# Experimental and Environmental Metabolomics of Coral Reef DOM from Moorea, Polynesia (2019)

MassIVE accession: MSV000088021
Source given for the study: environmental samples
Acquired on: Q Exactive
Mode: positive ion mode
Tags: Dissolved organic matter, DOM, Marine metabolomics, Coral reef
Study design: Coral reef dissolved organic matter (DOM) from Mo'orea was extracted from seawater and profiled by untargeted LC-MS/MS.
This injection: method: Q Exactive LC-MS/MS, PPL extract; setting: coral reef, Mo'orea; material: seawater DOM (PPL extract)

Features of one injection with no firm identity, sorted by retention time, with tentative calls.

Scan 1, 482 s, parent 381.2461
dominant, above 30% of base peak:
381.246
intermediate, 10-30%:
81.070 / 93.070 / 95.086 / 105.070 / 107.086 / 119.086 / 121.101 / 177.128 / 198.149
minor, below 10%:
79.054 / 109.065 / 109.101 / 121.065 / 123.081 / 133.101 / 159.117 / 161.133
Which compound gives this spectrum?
Small ions: 161.133 C12H17+, 159.117 C12H15+, 133.101 C10H13+, 123.081 C8H11O+, 121.101 C9H13+, 121.065 C8H9O+, 119.086 C9H11+, 109.101 C8H13+, 109.065 C7H9O+, 107.086 C8H11+, 105.070 C8H9+, 95.086 C7H11+, 93.070 C7H9+, 81.070 C6H9+, 79.054 C6H7+. Formula: undetermined. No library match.

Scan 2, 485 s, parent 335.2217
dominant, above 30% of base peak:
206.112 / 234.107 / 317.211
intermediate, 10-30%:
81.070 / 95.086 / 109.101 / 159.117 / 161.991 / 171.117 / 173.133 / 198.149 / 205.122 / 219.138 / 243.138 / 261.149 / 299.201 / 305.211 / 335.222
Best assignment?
Ion formula C20H31O4+; adduct and structure open.

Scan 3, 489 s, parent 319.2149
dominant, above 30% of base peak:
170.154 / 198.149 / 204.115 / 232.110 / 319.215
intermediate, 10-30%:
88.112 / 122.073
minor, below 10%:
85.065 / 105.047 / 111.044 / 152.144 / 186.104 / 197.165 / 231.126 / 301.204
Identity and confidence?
Small ions: 170.154 C10H20NO+, 88.112 C5H14N+, 85.065 C5H9O+. Formula candidates: C16H32ClN2O2+ (96% of fragment height). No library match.

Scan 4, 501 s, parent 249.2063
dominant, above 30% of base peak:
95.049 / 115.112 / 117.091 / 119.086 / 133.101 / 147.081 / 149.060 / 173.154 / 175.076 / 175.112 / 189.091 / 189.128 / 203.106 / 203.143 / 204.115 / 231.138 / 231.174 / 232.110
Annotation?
Best ion formula, uncertain: C13H29O4+. A better scan would help confirm this. Much of the strong signal is not assigned to this ion.

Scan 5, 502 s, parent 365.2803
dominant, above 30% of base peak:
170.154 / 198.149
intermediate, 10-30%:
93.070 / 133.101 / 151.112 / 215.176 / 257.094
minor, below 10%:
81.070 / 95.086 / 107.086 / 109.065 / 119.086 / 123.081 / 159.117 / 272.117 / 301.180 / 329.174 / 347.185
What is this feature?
C21H37N2O3+; most likely C21H36N2O3 as [M+H]+. No structure assigned. Estimated probability 0.83.
Fragment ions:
- 81.070: C6H9+
- 93.070: C7H9+
- 95.086: C7H11+
- 107.086: C8H11+
- 109.065: C7H9O+
- 119.086: C9H11+
- 123.081: C8H11O+
- 133.101: C10H13+
- 151.112: C10H15O+
- 159.117: C12H15+
- 170.154: C10H20NO+
- 198.149: C11H20NO2+
- 215.176: C11H23N2O2+

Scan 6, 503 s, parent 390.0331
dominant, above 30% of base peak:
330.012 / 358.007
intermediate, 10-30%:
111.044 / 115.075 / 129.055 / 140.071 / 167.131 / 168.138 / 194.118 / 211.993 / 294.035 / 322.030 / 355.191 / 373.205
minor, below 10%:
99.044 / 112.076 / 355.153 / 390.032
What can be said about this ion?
Neutral losses: CH4O to 358.007, C2H4O2 to 330.012. Small ions: 168.138 C10H18NO+, 140.071 C7H10NO2+, 129.055 C6H9O3+, 115.075 C6H11O2+, 112.076 C6H10NO+, 111.044 C6H7O2+, 99.044 C5H7O2+. Formula candidates: C16H18Cl2NO4S+ (84% of fragment height). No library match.

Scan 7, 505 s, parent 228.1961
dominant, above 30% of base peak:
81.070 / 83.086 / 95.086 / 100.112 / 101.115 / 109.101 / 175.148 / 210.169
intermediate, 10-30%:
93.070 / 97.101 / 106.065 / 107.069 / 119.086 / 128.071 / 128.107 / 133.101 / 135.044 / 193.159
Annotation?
C13H26NO2+; most likely C13H25NO2 as [M+H]+. No structure assigned. Estimated probability 0.87.
Fragment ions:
- 81.070: C6H9+
- 83.086: C6H11+
- 93.070: C7H9+
- 95.086: C7H11+
- 97.101: C7H13+
- 100.112: C6H14N+
- 106.065: C7H8N+
- 109.101: C8H13+
- 119.086: C9H11+
- 128.107: C7H14NO+
- 133.101: C10H13+ (loss of C3H13NO2)
- 175.148: C13H19+ (loss of 2 H2O + NH3)
- 193.159: C13H21O+ (loss of H2O + NH3)

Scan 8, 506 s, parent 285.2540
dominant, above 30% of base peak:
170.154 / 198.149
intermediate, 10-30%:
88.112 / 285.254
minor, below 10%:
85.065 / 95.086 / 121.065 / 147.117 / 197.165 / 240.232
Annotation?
Tentatively N,N'-dipentylhexanediamide, CCCCCNC(=O)CCCCC(=O)NCCCCC (C16H32N2O2, [M+H]+). Estimated probability 0.58.
Fragment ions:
- 85.065: C5H9O+
- 88.112: C5H14N+
- 121.065: C8H9O+
- 170.154: C10H20NO+
- 197.165: C11H21N2O+ (loss of C5H12O)
- 198.149: C11H20NO2+ (loss of C5H13N)
- 240.232: C15H30NO+ (loss of CH3NO)
- 285.254: C16H33N2O2+ precursor
Ranked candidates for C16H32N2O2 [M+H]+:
- N,N'-dipentylhexanediamide, CCCCCNC(=O)CCCCC(=O)NCCCCC: 58%
- N,N'-bis(3-methylbutyl)hexanediamide, CC(C)CCNC(=O)CCCCC(=O)NCCC(C)C: 6%
- other: 36%

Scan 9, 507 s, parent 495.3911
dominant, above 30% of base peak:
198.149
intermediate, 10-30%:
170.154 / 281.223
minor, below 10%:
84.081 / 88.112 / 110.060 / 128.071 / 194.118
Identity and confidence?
C27H51N4O4+; most likely C27H50N4O4 as [M+H]+. No structure assigned. A better scan would help confirm this. Estimated probability 0.75.
Fragment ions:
- 84.081: C5H10N+
- 170.154: C10H20NO+
- 198.149: C11H20NO2+
- 281.223: C16H29N2O2+

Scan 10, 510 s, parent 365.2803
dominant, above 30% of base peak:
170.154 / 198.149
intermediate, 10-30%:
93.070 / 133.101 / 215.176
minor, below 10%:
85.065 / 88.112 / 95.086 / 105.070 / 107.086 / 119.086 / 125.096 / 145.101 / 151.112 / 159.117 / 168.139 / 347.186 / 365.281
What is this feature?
C21H37N2O3+; most likely C21H36N2O3 as [M+H]+. No structure assigned. Estimated probability 0.85.
Fragment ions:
- 85.065: C5H9O+
- 88.112: C5H14N+
- 93.070: C7H9+
- 107.086: C8H11+
- 125.096: C8H13O+
- 133.101: C10H13+
- 151.112: C10H15O+
- 168.139: C10H18NO+
- 170.154: C10H20NO+
- 198.149: C11H20NO2+
- 215.176: C11H23N2O2+
- 365.281: C21H37N2O3+ precursor

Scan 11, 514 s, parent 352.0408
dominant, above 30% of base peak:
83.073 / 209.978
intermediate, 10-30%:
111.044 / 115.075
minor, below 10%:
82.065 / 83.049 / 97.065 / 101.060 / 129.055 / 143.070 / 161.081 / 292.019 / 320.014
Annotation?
Small ions: 143.070 C7H11O3+, 129.055 C6H9O3+, 115.075 C6H11O2+, 111.044 C6H7O2+. Formula candidates: C9H16NNaO10P+ (94% of fragment height); C16H15ClNO4S+ (94% of fragment height). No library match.

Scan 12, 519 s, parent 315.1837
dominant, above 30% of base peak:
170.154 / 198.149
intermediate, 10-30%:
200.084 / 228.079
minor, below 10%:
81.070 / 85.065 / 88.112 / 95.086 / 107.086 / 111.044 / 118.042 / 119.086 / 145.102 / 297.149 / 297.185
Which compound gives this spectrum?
Small ions: 170.154 C10H20NO+, 88.112 C5H14N+, 85.065 C5H9O+. Formula: undetermined. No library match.

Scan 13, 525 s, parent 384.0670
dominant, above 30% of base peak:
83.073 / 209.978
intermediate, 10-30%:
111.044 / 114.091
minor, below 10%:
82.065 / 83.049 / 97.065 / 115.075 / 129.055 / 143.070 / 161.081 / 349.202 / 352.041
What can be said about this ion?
Small ions: 161.081 C7H13O4+, 143.070 C7H11O3+, 129.055 C6H9O3+, 115.075 C6H11O2+, 114.091 C6H12NO+, 111.044 C6H7O2+, 97.065 C6H9O+, 82.065 C5H8N+. Formula candidates: C14H14N3O10+ (88% of fragment height); C10H20NNaO11P+ (88% of fragment height). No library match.

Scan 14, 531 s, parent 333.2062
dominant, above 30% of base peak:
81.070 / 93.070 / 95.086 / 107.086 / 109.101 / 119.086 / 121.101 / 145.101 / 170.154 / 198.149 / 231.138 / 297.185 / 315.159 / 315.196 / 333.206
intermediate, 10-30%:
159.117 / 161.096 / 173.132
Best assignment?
C20H29O4+; most likely C20H28O4 as [M+H]+. No structure assigned. Estimated probability 0.83.
Fragment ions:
- 81.070: C6H9+
- 93.070: C7H9+
- 95.086: C7H11+
- 107.086: C8H11+
- 109.101: C8H13+
- 119.086: C9H11+
- 121.101: C9H13+
- 145.101: C11H13+
- 159.117: C12H15+
- 161.096: C11H13O+
- 173.132: C13H17+
- 231.138: C15H19O2+
- 297.185: C20H25O2+ (loss of 2 H2O)
- 315.196: C20H27O3+ (loss of H2O)
- 333.206: C20H29O4+ precursor

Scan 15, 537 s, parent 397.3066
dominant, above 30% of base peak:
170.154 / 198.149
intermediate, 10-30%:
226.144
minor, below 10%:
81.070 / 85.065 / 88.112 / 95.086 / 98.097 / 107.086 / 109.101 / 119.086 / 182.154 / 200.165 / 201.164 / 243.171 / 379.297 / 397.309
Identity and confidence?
Tentatively CC(C)NC(CCC(=O)NC(CCC(=O)C(C)C)C(=O)C(C)C)C(=O)C(C)C or a related isomer (C22H40N2O4, [M+H]+). Estimated probability 0.50.
Fragment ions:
- 88.112: C5H14N+
- 170.154: C10H20NO+
- 182.154: C11H20NO+
- 198.149: C11H20NO2+
- 226.144: C12H20NO3+
- 243.171: C12H23N2O3+
- 397.309: C22H41N2O4+ precursor
Ranked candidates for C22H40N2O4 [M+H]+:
- CC(C)NC(CCC(=O)NC(CCC(=O)C(C)C)C(=O)C(C)C)C(=O)C(C)C: 22%
- other: 78%

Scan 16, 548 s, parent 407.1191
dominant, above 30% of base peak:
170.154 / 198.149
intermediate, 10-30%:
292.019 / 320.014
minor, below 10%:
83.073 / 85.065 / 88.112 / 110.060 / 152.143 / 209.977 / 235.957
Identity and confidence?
Formula candidates: C20H24ClN2O3S+ (100% of fragment height). Top candidate: [M+H]+ of C20H23ClN2O3S. Under C20H24ClN2O3S+: assigned ions: 320.014 C15H11ClNO3S+, 292.019 C14H11ClNO2S+, 209.977 C9H5ClNOS+, 198.149 C11H20NO2+, 170.154 C10H20NO+, 88.112 C5H14N+. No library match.

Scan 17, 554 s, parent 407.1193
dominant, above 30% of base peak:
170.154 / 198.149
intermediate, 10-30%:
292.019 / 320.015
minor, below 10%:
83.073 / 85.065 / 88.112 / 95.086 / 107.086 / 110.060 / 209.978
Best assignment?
Small ions: 170.154 C10H20NO+, 88.112 C5H14N+. Formula candidates: C20H24ClN2O3S+ (97% of fragment height). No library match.

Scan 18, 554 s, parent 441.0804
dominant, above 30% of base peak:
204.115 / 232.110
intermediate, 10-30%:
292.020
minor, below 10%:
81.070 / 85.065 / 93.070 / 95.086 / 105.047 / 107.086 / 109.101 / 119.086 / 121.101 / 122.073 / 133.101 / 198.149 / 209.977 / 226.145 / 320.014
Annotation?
Formula candidates: C20H23Cl2N2O3S+ (97% of fragment height). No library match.

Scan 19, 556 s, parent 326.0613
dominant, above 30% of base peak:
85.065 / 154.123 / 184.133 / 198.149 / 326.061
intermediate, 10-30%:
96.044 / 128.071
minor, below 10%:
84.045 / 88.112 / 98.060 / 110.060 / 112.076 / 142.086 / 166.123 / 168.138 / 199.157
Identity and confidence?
Small ions: 98.060 C5H8NO+, 96.044 C5H6NO+, 88.112 C5H14N+, 85.065 C5H9O+. Formula: undetermined. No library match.

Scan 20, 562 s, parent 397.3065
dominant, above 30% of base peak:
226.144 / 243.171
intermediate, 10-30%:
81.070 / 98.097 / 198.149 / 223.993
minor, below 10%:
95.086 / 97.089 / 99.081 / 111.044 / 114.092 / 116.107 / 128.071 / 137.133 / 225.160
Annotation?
C22H41N2O4+; most likely C22H40N2O4 as [M+H]+. No structure assigned. Estimated probability 0.87.
Fragment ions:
- 81.070: C6H9+
- 98.097: C6H12N+
- 116.107: C6H14NO+
- 137.133: C10H17+
- 198.149: C11H20NO2+
- 225.160: C12H21N2O2+
- 226.144: C12H20NO3+
- 243.171: C12H23N2O3+

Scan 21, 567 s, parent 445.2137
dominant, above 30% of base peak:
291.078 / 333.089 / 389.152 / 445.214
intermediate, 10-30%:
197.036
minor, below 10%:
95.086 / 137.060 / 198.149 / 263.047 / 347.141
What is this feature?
Neutral losses: C4H8 to 389.152. Formula candidates: C24H30FN2O5+ (97% of fragment height). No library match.

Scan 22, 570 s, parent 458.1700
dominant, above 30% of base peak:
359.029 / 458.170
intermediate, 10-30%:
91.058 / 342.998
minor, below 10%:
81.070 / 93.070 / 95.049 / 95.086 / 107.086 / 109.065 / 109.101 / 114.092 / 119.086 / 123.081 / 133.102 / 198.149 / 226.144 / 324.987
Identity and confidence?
Likely siloxane background ion. A better scan would help confirm this. Estimated probability 0.93.

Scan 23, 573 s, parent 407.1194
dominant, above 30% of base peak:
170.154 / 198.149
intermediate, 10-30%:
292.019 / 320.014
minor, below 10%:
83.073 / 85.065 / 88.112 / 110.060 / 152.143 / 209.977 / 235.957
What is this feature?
Formula candidates: C20H24ClN2O3S+ (100% of fragment height). Top candidate: [M+H]+ of C20H23ClN2O3S. Under C20H24ClN2O3S+: assigned ions: 320.014 C15H11ClNO3S+, 292.019 C14H11ClNO2S+, 209.977 C9H5ClNOS+, 198.149 C11H20NO2+, 170.154 C10H20NO+, 88.112 C5H14N+. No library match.

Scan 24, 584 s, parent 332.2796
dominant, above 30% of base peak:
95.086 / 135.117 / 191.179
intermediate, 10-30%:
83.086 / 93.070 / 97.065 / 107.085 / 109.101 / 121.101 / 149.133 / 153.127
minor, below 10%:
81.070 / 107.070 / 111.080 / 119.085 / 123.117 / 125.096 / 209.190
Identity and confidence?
C18H38NO4+; most likely C18H34O4 as [M+NH4]+. No structure assigned. Estimated probability 0.89.
Fragment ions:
- 83.086: C6H11+
- 93.070: C7H9+
- 95.086: C7H11+
- 97.065: C6H9O+
- 107.085: C8H11+
- 109.101: C8H13+
- 119.085: C9H11+
- 121.101: C9H13+
- 125.096: C8H13O+
- 135.117: C10H15+
- 149.133: C11H17+
- 153.127: C10H17O+
Ranked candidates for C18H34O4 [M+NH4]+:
- CC(C)CC(C)(C#CC(C)(CC(C)C)OCCO)OCCO: 29%
- other: 71%

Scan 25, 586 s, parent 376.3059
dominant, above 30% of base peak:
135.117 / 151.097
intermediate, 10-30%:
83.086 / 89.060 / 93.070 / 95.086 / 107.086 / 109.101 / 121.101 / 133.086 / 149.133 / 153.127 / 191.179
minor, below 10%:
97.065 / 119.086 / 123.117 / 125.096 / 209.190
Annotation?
C20H42NO5+; most likely C20H38O5 as [M+NH4]+. No structure assigned. Estimated probability 0.89.
Fragment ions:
- 83.086: C6H11+
- 93.070: C7H9+
- 95.086: C7H11+
- 97.065: C6H9O+
- 107.086: C8H11+
- 109.101: C8H13+
- 119.086: C9H11+
- 121.101: C9H13+
- 125.096: C8H13O+
- 135.117: C10H15+
- 149.133: C11H17+
- 151.097: C6H15O4+
- 153.127: C10H17O+
- 191.179: C14H23+
